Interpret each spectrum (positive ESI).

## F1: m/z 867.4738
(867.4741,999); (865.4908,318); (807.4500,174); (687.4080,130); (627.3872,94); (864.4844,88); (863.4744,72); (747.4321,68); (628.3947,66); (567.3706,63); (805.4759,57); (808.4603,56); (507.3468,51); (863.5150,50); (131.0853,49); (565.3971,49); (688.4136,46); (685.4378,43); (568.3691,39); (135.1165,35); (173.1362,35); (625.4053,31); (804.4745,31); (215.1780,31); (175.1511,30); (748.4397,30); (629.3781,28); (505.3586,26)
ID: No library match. No formula scored well. Neutral losses: C2H4O2 to 807.4500, C6H12O6 to 687.4080. By mass alone: 135.1165 C10H15+, 131.0853 C10H11+. Retention time: 7.0 min.

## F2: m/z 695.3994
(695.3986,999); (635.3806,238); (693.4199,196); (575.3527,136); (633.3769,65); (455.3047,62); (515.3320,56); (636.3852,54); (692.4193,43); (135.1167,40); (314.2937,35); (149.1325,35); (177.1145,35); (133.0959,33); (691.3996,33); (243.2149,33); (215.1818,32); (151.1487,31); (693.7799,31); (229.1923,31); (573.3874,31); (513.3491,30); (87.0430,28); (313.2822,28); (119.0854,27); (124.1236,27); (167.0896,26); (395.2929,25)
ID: Tentative composition C35H60NaO12+. A better scan would help confirm this. Retention time: 7.0 min.

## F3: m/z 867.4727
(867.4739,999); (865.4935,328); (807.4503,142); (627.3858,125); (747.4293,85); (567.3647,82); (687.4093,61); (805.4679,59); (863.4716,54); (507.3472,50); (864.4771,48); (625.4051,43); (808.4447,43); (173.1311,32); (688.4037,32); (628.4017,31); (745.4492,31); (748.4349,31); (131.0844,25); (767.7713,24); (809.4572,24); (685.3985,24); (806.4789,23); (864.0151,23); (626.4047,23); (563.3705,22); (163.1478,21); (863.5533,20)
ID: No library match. No formula scored well. Neutral losses: C2H4O2 to 807.4503, C6H12O6 to 687.4093. By mass alone: 163.1478 C12H19+, 131.0844 C10H11+. Retention time: 7.0 min.

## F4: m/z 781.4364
(781.4377,999) <C41H65O14+ precursor>; (779.4581,330); (721.4111,179) <C39H61O12+>; (722.4175,102); (541.3450,95); (601.3688,88) <C35H53O8+>; (661.3972,85) <C37H57O10+>; (778.4464,67); (481.3344,65) <C24H49O9+>; (777.4393,55); (599.3918,54) <C36H55O7+>; (542.3596,53) <C33H50O6+•>; (719.4333,49) <C40H63O11+>; (720.4441,39) <C40H64O11+•>; (659.3882,37); (175.1471,35) <C13H19+>; (89.0586,34) <C4H9O2+>; (662.3823,33); (777.4973,33); (660.4188,31); (777.5393,30); (149.1336,29); (340.3101,28); (603.3788,28); (133.0882,27); (161.1334,27); (777.9993,25); (87.0449,24) <C4H7O2+>
ID: Tentative composition C41H65O14+. A better scan would help confirm this. Retention time: 7.0 min.

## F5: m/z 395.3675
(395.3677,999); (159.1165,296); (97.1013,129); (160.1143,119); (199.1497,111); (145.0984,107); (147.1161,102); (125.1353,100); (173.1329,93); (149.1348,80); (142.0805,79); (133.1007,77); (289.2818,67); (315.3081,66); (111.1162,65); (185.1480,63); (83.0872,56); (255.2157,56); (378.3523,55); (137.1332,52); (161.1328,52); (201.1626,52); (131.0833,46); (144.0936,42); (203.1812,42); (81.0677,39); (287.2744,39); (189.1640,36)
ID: Tentative composition C29H47+. Retention time: 7.0 min.

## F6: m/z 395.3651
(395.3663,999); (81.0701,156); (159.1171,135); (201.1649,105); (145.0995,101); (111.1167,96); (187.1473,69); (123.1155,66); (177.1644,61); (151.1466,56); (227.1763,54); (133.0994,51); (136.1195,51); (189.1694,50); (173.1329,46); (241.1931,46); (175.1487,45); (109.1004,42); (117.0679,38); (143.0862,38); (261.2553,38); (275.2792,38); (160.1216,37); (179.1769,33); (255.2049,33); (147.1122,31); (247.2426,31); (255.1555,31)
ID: Tentative composition C29H47+. A better scan would help confirm this. Retention time: 7.0 min.

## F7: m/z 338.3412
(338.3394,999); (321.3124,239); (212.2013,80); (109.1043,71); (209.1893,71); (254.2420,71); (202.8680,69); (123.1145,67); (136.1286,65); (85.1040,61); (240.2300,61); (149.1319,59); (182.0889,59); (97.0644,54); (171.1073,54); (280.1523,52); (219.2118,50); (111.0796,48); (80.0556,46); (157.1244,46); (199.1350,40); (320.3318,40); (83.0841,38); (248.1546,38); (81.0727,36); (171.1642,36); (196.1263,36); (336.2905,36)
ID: Tentative composition C22H44NO+. Retention time: 7.1 min.

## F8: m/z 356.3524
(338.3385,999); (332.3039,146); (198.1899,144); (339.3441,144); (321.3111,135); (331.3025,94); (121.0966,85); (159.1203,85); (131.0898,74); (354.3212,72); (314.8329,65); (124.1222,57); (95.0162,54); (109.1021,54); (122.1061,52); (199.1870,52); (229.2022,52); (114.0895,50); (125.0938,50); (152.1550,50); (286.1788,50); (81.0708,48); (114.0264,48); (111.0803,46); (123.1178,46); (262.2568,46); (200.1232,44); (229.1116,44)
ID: Tentative composition C22H46NO2+. Retention time: 7.1 min.

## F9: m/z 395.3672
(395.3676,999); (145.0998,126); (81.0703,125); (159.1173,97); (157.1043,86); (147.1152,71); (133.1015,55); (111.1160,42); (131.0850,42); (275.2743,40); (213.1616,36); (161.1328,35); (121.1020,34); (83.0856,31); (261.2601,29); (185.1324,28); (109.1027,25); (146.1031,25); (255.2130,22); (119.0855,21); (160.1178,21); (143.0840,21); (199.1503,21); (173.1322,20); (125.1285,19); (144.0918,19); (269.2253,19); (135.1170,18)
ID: Tentative composition C29H47+. A better scan would help confirm this. Retention time: 7.1 min.

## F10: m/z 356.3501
(338.3413,999) <C22H44NO+>; (339.3365,179); (135.1188,137); (331.2999,131); (321.3158,129) <C22H41O+>; (77.0035,120); (356.3483,120) <C22H46NO2+ precursor>; (235.1712,115); (81.0715,109); (133.0865,104); (156.1384,98) <C9H18NO+>; (261.2602,98); (191.1486,90); (151.1470,87) <C11H19+>; (294.2374,84); (153.1264,78) <C10H17O+>; (245.2319,78); (338.2763,78); (149.0241,76); (147.0776,73); (111.0825,70); (313.3057,70); (111.9147,67); (215.1771,67); (240.2295,67); (83.0861,64) <C6H11+>; (183.1168,64); (113.0791,62)
ID: Tentative composition C22H46NO2+. Retention time: 7.1 min.

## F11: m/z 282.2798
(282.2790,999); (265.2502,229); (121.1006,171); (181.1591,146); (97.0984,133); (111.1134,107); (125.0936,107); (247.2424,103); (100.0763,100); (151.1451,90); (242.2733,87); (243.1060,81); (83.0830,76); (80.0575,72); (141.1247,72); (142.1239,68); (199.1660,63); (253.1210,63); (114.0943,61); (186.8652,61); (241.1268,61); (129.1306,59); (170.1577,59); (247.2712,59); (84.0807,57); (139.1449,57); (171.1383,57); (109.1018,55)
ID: Tentative composition C18H36NO+. Retention time: 7.2 min.

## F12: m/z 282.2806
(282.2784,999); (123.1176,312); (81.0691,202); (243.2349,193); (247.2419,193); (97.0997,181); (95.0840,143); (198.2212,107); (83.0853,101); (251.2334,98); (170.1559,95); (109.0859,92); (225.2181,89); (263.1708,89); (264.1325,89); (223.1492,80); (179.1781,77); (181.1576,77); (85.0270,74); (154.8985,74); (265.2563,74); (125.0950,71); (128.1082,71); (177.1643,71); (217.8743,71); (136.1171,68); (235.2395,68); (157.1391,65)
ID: Ion formula C18H36NO+; adduct and structure open. A better scan would help confirm this. Retention time: 7.2 min.

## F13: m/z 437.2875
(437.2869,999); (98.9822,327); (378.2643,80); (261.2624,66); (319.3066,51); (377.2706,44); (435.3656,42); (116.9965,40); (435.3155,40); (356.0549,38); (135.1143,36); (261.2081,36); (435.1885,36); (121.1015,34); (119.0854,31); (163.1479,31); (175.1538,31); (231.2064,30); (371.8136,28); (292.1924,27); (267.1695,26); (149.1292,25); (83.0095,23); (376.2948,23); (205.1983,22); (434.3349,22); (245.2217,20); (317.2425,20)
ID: Tentative composition C23H42NaO6+. A better scan would help confirm this. Retention time: 7.3 min.

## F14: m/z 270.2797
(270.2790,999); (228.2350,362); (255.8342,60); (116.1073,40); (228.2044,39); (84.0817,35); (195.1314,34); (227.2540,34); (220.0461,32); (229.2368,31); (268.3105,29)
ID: Ion formula C17H36NO+; adduct and structure open. A better scan would help confirm this. Retention time: 7.3 min.

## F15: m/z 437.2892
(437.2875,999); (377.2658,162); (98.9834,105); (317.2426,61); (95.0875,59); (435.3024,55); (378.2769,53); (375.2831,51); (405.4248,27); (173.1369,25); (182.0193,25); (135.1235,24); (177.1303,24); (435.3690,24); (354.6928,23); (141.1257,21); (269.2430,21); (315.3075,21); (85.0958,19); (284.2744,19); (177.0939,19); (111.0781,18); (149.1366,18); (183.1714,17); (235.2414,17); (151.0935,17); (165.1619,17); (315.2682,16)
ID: Tentative composition C23H42NaO6+. A better scan would help confirm this. Retention time: 7.3 min.

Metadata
Organism: Homo sapiens
Acquired on: maXis impact HD
Sample: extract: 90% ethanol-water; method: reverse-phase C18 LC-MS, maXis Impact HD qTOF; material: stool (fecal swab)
Project: American Gut Phase 1 - Metabolomics
